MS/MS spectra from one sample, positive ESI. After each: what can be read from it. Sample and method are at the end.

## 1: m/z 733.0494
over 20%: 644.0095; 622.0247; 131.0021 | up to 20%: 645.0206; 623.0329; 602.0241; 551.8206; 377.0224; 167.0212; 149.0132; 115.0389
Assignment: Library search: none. Candidate ion formulas, none certain: C17H27N4O24P2+ 0.19. Fragments with one fitting formula: 115.0389 C5H7O3+. RT 0.6 min.

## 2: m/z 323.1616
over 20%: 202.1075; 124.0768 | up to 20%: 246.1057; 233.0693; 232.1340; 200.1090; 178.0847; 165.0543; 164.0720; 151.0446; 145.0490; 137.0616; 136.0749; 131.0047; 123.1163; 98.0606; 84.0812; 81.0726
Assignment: The ion is C16H23N2O5+. This scan alone may not settle the call. RT 2.5 min.
Annotated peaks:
84.0812 C5H10N+
98.0606 C5H8NO+
124.0768 C7H10NO+
164.0720 C9H10NO2+
202.1075 C9H16NO4+
232.1340 C14H18NO2+ loss of C2H5NO3

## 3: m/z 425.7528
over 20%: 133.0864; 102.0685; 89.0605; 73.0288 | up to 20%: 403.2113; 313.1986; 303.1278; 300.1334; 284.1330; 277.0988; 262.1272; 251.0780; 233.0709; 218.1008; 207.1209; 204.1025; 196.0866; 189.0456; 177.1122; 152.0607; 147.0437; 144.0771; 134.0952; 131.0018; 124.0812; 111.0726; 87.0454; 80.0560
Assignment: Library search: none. No formula scored well. Fragments with one fitting formula: 133.0864 C6H13O3+, 89.0605 C4H9O2+, 73.0288 C3H5O2+. RT 2.8 min.

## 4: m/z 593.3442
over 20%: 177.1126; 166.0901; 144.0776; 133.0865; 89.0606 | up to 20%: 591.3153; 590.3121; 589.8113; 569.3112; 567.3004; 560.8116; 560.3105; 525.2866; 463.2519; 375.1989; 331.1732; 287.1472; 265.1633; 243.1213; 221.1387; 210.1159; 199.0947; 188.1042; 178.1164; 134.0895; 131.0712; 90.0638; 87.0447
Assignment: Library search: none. No formula scored well. Fragments with one fitting formula: 144.0776 C5H10N3O2+, 133.0865 C6H13O3+, 131.0712 C6H11O3+, 89.0606 C4H9O2+. RT 2.9 min.

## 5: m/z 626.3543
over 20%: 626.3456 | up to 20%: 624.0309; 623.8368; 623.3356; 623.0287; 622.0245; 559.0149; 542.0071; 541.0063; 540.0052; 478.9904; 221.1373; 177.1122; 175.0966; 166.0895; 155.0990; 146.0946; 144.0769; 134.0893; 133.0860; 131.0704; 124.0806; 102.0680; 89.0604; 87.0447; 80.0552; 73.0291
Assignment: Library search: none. No formula scored well. Fragments with one fitting formula: 144.0769 C5H10N3O2+, 89.0604 C4H9O2+, 87.0447 C4H7O2+. RT 2.9 min.

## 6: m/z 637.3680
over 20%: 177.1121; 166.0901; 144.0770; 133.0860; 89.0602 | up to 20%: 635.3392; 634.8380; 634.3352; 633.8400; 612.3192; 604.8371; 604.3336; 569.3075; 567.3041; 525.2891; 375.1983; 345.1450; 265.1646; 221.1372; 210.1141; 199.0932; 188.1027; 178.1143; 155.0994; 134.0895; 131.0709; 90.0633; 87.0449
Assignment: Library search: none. No formula scored well. Fragments with one fitting formula: 144.0770 C5H10N3O2+, 131.0709 C6H11O3+, 89.0602 C4H9O2+, 87.0449 C4H7O2+. RT 2.9 min.

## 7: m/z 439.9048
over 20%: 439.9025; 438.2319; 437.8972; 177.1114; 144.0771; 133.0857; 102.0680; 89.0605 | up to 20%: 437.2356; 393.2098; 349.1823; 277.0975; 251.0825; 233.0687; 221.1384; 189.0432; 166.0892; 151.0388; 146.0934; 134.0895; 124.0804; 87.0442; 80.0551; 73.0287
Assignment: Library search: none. No formula scored well. Fragments with one fitting formula: 144.0771 C5H10N3O2+, 89.0605 C4H9O2+, 87.0442 C4H7O2+, 73.0287 C3H5O2+. RT 2.9 min.

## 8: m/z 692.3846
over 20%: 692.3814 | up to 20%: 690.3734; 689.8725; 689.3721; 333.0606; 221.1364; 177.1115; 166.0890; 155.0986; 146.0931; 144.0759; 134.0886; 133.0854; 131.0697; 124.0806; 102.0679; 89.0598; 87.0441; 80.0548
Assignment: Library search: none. No formula scored well. Fragments with one fitting formula: 146.0931 C5H12N3O2+, 89.0598 C4H9O2+, 87.0441 C4H7O2+. RT 2.9 min.

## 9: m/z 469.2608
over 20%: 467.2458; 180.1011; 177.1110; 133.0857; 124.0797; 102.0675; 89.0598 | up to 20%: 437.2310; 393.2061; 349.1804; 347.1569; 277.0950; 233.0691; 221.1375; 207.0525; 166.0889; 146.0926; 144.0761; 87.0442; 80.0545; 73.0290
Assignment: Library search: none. No formula scored well. Fragments with one fitting formula: 146.0926 C5H12N3O2+, 89.0598 C4H9O2+, 87.0442 C4H7O2+, 73.0290 C3H5O2+. RT 2.9 min.

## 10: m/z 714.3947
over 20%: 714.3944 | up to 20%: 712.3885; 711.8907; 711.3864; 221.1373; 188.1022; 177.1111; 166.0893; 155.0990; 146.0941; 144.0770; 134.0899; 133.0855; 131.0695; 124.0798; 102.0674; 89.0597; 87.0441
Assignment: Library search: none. No formula scored well. Fragments with one fitting formula: 144.0770 C5H10N3O2+, 89.0597 C4H9O2+, 87.0441 C4H7O2+. RT 2.9 min.

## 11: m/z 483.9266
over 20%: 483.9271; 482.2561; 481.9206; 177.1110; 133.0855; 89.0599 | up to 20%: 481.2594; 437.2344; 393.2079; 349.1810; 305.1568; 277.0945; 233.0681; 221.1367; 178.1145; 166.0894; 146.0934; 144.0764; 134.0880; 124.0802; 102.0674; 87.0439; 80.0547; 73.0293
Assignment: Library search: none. No formula scored well. Fragments with one fitting formula: 89.0599 C4H9O2+, 87.0439 C4H7O2+, 73.0293 C3H5O2+. RT 2.9 min.

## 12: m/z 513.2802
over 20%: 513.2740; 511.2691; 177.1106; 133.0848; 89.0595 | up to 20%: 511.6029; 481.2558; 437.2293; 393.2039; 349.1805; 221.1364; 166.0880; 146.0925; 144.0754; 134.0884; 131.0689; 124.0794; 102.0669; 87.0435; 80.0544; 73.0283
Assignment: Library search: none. No formula scored well. Mass differences fit CH4O to 481.2558. Fragments with one fitting formula: 146.0925 C5H12N3O2+, 89.0595 C4H9O2+, 73.0283 C3H5O2+. RT 2.9 min.

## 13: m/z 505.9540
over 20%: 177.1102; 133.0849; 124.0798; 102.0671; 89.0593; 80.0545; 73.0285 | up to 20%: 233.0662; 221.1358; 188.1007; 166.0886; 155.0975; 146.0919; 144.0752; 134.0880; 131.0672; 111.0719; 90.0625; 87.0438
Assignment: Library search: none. No formula scored well. Fragments with one fitting formula: 87.0438 C4H7O2+, 73.0285 C3H5O2+. RT 2.9 min.

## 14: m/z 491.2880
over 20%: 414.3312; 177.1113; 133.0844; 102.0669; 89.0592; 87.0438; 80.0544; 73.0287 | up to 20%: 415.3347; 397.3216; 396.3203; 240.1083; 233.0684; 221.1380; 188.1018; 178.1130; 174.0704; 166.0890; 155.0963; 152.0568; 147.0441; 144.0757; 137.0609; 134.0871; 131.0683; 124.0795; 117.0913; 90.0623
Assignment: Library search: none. No formula scored well. Fragments with one fitting formula: 87.0438 C4H7O2+, 73.0287 C3H5O2+. RT 2.9 min.

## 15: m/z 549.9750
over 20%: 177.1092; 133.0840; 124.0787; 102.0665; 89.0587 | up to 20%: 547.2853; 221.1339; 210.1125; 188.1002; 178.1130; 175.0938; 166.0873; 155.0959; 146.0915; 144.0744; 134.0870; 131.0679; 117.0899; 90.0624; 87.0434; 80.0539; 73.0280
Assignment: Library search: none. No formula scored well. Fragments with one fitting formula: 102.0665 C3H8N3O+, 73.0280 C3H5O2+. RT 3.0 min.

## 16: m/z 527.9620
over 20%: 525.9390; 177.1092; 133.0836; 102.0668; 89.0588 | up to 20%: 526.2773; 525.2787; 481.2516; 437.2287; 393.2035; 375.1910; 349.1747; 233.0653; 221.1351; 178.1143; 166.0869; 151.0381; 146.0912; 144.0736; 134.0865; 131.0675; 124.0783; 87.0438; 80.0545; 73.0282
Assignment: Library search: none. No formula scored well. Fragments with one fitting formula: 102.0668 C3H8N3O+, 87.0438 C4H7O2+, 73.0282 C3H5O2+. RT 3.0 min.

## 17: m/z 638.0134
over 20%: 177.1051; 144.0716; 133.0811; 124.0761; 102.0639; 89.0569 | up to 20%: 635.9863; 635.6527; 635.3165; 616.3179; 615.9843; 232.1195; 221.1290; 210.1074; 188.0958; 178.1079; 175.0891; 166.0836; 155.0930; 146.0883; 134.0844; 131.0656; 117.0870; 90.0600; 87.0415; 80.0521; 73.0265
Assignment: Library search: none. No formula scored well. Fragments with one fitting formula: 155.0930 C6H11N4O+, 124.0761 C7H10NO+. RT 3.0 min.

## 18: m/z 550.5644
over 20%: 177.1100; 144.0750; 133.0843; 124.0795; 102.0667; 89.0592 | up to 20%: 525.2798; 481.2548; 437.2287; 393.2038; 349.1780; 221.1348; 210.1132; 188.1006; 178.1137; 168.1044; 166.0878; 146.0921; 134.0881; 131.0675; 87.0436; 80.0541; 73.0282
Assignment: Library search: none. No formula scored well. Fragments with one fitting formula: 166.0878 C9H12NO2+, 102.0667 C3H8N3O+, 73.0282 C3H5O2+. RT 3.1 min.

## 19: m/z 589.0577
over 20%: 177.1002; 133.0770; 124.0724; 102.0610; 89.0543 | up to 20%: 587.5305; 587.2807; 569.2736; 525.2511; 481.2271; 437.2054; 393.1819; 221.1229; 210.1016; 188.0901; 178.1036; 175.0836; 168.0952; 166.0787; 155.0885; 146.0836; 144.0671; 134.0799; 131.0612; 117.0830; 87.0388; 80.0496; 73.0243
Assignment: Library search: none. No formula scored well. Fragments with one fitting formula: 133.0770 C8H9N2+, 131.0612 C8H7N2+, 80.0496 C5H6N+. RT 3.1 min.
